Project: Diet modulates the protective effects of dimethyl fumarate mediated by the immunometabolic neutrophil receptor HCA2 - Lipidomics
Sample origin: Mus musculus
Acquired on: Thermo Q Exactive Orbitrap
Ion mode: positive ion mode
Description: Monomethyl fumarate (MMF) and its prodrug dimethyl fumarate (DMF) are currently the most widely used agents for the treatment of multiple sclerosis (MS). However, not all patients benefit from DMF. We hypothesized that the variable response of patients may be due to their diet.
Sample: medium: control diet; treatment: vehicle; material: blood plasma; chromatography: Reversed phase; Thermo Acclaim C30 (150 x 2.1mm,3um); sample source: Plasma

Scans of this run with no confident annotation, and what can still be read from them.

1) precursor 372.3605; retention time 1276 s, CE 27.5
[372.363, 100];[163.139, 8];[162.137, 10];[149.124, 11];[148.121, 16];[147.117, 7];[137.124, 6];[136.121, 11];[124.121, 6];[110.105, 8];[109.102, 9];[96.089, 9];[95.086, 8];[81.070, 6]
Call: Fragments with one fitting formula: 147.117 C11H15+, 109.102 C8H13+, 95.086 C7H11+, 81.070 C6H9+. No formula scored well. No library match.

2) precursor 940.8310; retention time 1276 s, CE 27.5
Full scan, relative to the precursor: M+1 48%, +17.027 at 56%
[619.569, 56] C40H75O4+;[287.238, 22] C20H31O+;[269.226, 27] C20H29+;[203.180, 29] C15H23+;[135.117, 27] C10H15+;[133.101, 27] C10H13+;[123.117, 19] C9H15+;[121.101, 24] C9H13+;[119.086, 22] C9H11+;[109.102, 43] C8H13+;[95.086, 35] C7H11+;[91.952, 100];[83.086, 41] C6H11+;[81.070, 45] C6H9+
Call: Ion formula C60H110NO6+; adduct and structure open. Likely class: Glycerolipids.

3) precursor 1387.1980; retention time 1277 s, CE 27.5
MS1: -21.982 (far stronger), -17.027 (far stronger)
[369.353, 100] C27H45+;[334.005, 5];[257.227, 6] C19H29+;[247.242, 6] C18H31+;[243.210, 9] C18H27+;[233.228, 7] C17H29+;[215.180, 9] C16H23+;[175.148, 8] C13H19+;[161.133, 16] C12H17+;[147.117, 12] C11H15+;[135.117, 10] C10H15+;[121.102, 6] C9H13+
Call: Best ion formula, uncertain: C96H156NO4+. Another ion of the same compound would help confirm this.
